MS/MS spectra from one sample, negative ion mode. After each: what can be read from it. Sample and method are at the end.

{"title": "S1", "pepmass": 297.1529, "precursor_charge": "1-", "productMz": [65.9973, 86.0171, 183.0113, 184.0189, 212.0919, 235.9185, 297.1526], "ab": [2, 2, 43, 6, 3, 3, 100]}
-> Reads as metal adduct ion. Observed at 11.3 min. CE 40.

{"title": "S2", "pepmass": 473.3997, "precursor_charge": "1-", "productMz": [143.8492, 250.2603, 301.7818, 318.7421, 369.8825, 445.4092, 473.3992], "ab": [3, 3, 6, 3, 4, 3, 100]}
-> Tentative composition C31H53O3-. This scan alone may not settle the call. Observed at 11.2 min. CE 40.

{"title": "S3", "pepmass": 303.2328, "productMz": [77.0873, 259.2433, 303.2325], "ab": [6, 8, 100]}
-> Ion C20H31O2-, likely [M-H]- of C20H32O2; structure open. This scan alone may not settle the call. Observed at 11.2 min. CE 40.
Assigned peaks: 259.2433 C19H31-; 303.2325 C20H31O2- (precursor)

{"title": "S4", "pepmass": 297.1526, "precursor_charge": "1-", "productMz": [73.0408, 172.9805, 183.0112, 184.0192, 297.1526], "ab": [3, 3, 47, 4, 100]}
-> Ion C16H25O3S-, likely [M-H]- of C16H26O3S; structure open. This scan alone may not settle the call. Observed at 11.2 min. CE 40.
Chance of each structure for C16H26O3S [M-H]-: 4-decan-3-ylbenzenesulfonic acid, CCCCCCCC(CC)c1ccc(S(=O)(=O)O)cc1, p=0.15; 4-decan-2-ylbenzenesulfonic acid, CCCCCCCCC(C)c1ccc(S(=O)(=O)O)cc1, p=0.05; 4-decylbenzenesulfonic acid, CCCCCCCCCCc1ccc(S(=O)(=O)O)cc1, p=0.04; 4-decan-5-ylbenzenesulfonic acid, CCCCCC(CCCC)c1ccc(S(=O)(=O)O)cc1, p=0.03; C10-LAS, CCCCCCC(CCC)c1ccc(S(=O)(=O)O)cc1, p=0.03; other, p=0.70
Assigned peaks: 183.0112 C8H7O3S-; 297.1526 C16H25O3S- (precursor)

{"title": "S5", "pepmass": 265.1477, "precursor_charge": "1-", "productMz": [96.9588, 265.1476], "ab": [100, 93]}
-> Ion formula C12H25O4S-; adduct and structure open. This scan alone may not settle the call. Observed at 11.2 min. CE 40.

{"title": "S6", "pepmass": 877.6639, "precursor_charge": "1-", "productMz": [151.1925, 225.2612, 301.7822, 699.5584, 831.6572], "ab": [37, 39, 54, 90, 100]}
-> Tentative composition C48H93O13-. Observed at 11.3 min. CE 40.

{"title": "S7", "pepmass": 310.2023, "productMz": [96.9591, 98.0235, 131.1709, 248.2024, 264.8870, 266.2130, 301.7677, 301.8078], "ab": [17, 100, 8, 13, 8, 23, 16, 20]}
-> Tentative composition C17H28NO4-. This scan alone may not settle the call. Observed at 11.2 min. CE 40.

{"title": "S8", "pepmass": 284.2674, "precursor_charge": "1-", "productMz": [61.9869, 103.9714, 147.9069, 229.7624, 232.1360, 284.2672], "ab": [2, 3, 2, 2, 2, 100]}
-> Tentative composition C18H35O2-. The selected precursor is its M+1 isotope peak. Observed at 11.2 min. CE 40.

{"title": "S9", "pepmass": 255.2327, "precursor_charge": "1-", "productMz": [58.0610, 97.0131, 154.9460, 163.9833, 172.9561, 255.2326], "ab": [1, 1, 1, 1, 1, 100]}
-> Tentative composition C16H31O2-. This scan alone may not settle the call. Observed at 11.3 min. CE 40.

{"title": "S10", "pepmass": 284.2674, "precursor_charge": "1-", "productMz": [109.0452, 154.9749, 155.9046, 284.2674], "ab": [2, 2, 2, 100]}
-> Tentative composition C18H35O2-. The selected precursor is its M+1 isotope peak. Observed at 11.2 min. CE 40.

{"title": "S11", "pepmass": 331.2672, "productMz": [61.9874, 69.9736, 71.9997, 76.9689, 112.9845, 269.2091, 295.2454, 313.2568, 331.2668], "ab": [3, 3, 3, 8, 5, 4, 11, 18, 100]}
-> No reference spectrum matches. No confident formula. Mass differences fit H2O to 313.2568, 2 H2O to 295.2454. Observed at 11.2 min. CE 40.

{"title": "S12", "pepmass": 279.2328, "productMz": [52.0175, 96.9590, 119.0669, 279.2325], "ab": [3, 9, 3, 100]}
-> Tentative composition C18H31O2-. This scan alone may not settle the call. Observed at 11.2 min. CE 40.

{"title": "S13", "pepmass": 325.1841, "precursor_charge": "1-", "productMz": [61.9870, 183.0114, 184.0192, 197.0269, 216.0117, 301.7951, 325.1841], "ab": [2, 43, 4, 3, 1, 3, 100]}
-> Tentatively 4-dodecan-6-ylbenzenesulfonic acid, CCCCCCC(CCCCC)c1ccc(S(=O)(=O)O)cc1 or a related isomer (C18H30O3S, [M-H]-). Observed at 11.2 min. CE 40.
Chance of each structure for C18H30O3S [M-H]-: 4-dodecan-3-ylbenzenesulfonic acid, CCCCCCCCCC(CC)c1ccc(S(=O)(=O)O)cc1, p=0.30; 4-dodecan-2-ylbenzenesulfonic acid, CCCCCCCCCCC(C)c1ccc(S(=O)(=O)O)cc1, p=0.09; 4-dodecan-6-ylbenzenesulfonic acid, CCCCCCC(CCCCC)c1ccc(S(=O)(=O)O)cc1, p=0.03; 4-(4,6,8-trimethylnonan-3-yl)benzenesulfonic acid, CCC(c1ccc(S(=O)(=O)O)cc1)C(C)CC(C)CC(C)C, p=0.03; other, p=0.55
Assigned peaks: 183.0114 C8H7O3S-; 197.0269 C9H9O3S-; 325.1841 C18H29O3S- (precursor)

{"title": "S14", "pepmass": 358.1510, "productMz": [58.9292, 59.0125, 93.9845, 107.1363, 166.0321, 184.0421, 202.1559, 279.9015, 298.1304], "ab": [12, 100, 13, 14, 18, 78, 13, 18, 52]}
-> Reads as metal adduct ion. Observed at 11.2 min. CE 40.

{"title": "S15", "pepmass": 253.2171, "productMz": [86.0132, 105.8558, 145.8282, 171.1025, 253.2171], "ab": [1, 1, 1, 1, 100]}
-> Tentative composition C16H29O2-. This scan alone may not settle the call. Observed at 11.2 min. CE 40.

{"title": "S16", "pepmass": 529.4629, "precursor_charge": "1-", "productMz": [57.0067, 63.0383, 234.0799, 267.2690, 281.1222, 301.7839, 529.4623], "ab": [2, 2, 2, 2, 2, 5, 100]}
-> Tentative composition C35H61O3-. This scan alone may not settle the call. Observed at 11.2 min. CE 40.

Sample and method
Source: Homo sapiens; Rickettsia parkeri
Instrument: Thermo Q Exactive HF hybrid Orbitrap
Preparation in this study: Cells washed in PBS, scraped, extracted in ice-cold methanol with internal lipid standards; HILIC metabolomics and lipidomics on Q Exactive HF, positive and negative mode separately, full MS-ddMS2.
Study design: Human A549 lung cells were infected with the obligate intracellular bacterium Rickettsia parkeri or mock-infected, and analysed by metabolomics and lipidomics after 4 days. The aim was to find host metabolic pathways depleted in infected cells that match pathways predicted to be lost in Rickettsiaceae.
Run details: material: A549 cells; treatment: Rickettsia parkeri infection; time: 4 days; strain: A549
Dataset: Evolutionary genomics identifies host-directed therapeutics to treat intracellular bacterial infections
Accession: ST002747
